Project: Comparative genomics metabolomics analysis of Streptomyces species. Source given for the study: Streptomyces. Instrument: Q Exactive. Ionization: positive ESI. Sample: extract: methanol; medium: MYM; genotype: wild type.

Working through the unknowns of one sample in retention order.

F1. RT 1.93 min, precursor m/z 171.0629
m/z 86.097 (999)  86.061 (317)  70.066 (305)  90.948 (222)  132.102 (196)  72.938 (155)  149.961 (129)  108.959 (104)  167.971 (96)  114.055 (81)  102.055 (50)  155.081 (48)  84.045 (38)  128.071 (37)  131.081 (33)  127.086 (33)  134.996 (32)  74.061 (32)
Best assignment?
Small ions: 114.055 C5H8NO2+.

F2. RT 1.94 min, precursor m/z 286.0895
m/z 187.108 (999)  70.066 (959)[C4H8N+]  286.089 (726)[precursor]  268.079 (487)[C10H15NNaO6+ (loss of H2O)]  72.081 (220)[C4H10N+]  169.133 (136)  197.128 (134)  185.042 (43)[C6H10NaO5+]  110.060 (33)  98.060 (24)  115.087 (19)  124.038 (19)  216.018 (13)  116.071 (13)  85.029 (12)  198.007 (11)
Which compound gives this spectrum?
Likely formula C10H17NO7 ([M+Na]+, ion C10H17NNaO7+). Another ion of the same compound would help confirm this. Estimated probability 0.75.

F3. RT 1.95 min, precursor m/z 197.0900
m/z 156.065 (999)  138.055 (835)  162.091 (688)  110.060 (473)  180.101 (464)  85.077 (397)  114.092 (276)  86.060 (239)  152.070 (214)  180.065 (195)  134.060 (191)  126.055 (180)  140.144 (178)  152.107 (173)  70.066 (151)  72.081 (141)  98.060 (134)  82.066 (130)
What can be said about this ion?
Small ions: 152.070 C8H10NO2+, 114.092 C6H12NO+, 98.060 C5H8NO+, 86.060 C4H8NO+, 85.077 C4H9N2+, 82.066 C5H8N+, 70.066 C4H8N+.

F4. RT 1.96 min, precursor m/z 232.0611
m/z 136.062 (999)  188.128 (470)  163.005 (376)[C5H7O4S+ (loss of C2H8NNa)]  99.044 (297)[C5H7O2+]  86.097 (235)[C5H12N+]  146.988 (177)  144.995 (136)[C5H5O3S+ (loss of C2H10NNaO)]  114.055 (133)[C5H8NO2+]  128.107 (133)[C7H14NO+]  88.040 (123)[C3H6NO2+]  90.948 (119)  132.066 (100)[C5H10NO3+ (loss of C2H5NaOS)]  151.976 (98)  124.040 (96)[C6H6NO2+]  84.045 (92)[C4H6NO+]  126.055 (92)[C6H8NO2+]  102.055 (91)[C4H8NO2+]  156.065 (91)[C7H10NO3+ (loss of H5NaOS)]
Which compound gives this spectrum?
Tentative composition C7H15NNaO4S+. Estimated probability 0.78.

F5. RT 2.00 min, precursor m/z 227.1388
m/z 70.066 (999)[C4H8N+]  84.081 (615)[C5H10N+]  128.071 (607)[C6H10NO2+ (loss of C5H9NO)]  212.103 (558)  211.091 (416)  142.086 (338)[C7H12NO2+ (loss of C4H7NO)]  170.079 (318)  212.147 (299)  100.076 (220)[C5H10NO+]  112.087 (199)  165.083 (198)  170.091 (176)  127.087 (164)[C6H11N2O+]  85.085 (114)  158.092 (102)  82.066 (99)[C5H8N+]  169.097 (92)[C8H13N2O2+ (loss of C3H6O)]  184.108 (91)
Identity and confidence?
Likely formula C11H18N2O3 ([M+H]+, ion C11H19N2O3+). Likely class: Carboxylic acids and derivatives. Estimated probability 0.76.

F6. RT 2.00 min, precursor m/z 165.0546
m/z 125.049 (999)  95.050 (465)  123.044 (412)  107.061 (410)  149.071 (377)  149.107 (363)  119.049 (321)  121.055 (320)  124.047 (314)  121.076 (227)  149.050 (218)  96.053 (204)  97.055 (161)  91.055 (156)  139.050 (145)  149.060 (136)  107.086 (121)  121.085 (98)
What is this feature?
Ion formula C9H9O3+; adduct and structure open. Much of the strong signal is not assigned to this ion.

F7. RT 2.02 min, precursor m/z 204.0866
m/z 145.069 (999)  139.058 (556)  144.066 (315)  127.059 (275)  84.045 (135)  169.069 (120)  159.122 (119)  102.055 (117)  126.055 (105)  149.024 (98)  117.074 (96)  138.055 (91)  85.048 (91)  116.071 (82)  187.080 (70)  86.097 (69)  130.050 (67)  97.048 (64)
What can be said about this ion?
Likely formula C8H13NO5 ([M+H]+, ion C8H14NO5+). Much of the strong signal is not assigned to this ion.

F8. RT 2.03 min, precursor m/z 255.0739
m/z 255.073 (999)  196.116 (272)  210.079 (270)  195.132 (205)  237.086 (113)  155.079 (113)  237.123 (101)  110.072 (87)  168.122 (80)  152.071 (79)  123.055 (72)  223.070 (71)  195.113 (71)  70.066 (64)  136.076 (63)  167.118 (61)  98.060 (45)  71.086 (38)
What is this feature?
Small ions: 152.071 C8H10NO2+, 136.076 C8H10NO+, 123.055 C6H7N2O+, 110.072 C5H8N3+, 98.060 C5H8NO+, 70.066 C4H8N+.

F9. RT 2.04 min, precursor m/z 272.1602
m/z 86.061 (999)[C4H8NO+]  128.071 (653)[C6H10NO2+]  158.081 (397)[C7H12NO3+]  72.081 (392)[C4H10N+]  145.097 (292)[C6H13N2O2+]  74.061 (287)[C3H8NO+]  116.071 (231)[C5H10NO2+]  175.120 (155)  70.066 (119)[C4H8N+]  171.149 (109)[C9H19N2O+]  146.081 (105)[C6H12NO3+]  175.108 (86)[C7H15N2O3+ (loss of C5H7NO)]  256.130 (84)[C11H18N3O4+ (loss of CH4)]  102.055 (78)[C4H8NO2+]  130.050 (73)[C5H8NO3+]  238.119 (61)[C11H16N3O3+ (loss of CH6O)]  112.076 (57)[C6H10NO+]  202.003 (53)
Identity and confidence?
Tentative composition C12H22N3O4+. Estimated probability 0.63.

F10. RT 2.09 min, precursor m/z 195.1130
m/z 70.066 (999)[C4H8N+]  72.081 (778)[C4H10N+]  179.081 (405)[C9H11N2O2+ (loss of CH4)]  98.060 (369)[C5H8NO+ (loss of C5H7NO)]  169.133 (360)  152.071 (188)[C8H10NO2+ (loss of C2H5N)]  149.071 (185)[C8H9N2O+ (loss of C2H6O)]  179.118 (182)  124.112 (181)[C8H14N+ (loss of C2HNO2)]  180.027 (176)  151.085 (160)  139.073 (125)  167.118 (122)[C9H15N2O+ (loss of CO)]  158.977 (119)  137.071 (115)[C7H9N2O+ (loss of C3H6O)]  182.069 (114)  138.054 (109)[C7H8NO2+ (loss of C3H7N)]  141.138 (108)
Best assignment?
Likely formula C10H14N2O2 ([M+H]+, ion C10H15N2O2+). Estimated probability 0.75.

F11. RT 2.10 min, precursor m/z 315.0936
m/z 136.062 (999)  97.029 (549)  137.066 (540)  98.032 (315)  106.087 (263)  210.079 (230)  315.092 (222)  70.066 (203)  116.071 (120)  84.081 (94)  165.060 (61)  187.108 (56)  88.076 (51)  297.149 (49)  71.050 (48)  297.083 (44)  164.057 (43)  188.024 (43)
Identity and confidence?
Small ions: 136.062 C5H6N5+, 116.071 C5H10NO2+, 106.087 C4H12NO2+, 97.029 C5H5O2+, 88.076 C4H10NO+.

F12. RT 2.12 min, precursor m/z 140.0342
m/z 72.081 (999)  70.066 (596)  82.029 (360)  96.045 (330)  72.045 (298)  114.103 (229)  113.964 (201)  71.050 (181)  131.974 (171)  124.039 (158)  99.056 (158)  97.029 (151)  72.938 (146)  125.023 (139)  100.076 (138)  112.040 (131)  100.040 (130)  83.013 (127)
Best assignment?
Tentative composition C6H6NO3+. Much of the strong signal is not assigned to this ion.

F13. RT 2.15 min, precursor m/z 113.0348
m/z 113.035 (999)[precursor]  70.029 (353)[C3H4NO+ (loss of HNCO)]  96.008 (244)[C4H2NO2+ (loss of NH3)]  95.024 (33)[C4H3N2O+ (loss of H2O)]  95.014 (5)
Best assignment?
Likely Uracil, O=c1cc[nH]c(=O)[nH]1 (C4H4N2O2, [M+H]+). Likely class: Diazines. Estimated probability 0.80.
Structure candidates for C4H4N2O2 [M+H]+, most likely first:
- Uracil, O=c1cc[nH]c(=O)[nH]1: 80%
- other: 20%

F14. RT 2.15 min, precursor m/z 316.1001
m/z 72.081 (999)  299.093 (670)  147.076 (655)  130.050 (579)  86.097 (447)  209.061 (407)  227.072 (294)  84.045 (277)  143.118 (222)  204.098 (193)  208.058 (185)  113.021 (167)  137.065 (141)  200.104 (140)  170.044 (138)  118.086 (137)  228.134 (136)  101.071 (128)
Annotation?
Tentative composition C11H19NNaO8+.

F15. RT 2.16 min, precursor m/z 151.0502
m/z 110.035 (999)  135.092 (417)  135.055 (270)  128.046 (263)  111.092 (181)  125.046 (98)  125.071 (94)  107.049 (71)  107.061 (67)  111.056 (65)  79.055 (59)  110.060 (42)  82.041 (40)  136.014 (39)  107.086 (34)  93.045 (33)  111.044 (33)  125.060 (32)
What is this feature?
Ion formula C7H7N2O2+; adduct and structure open. A better scan would help confirm this.
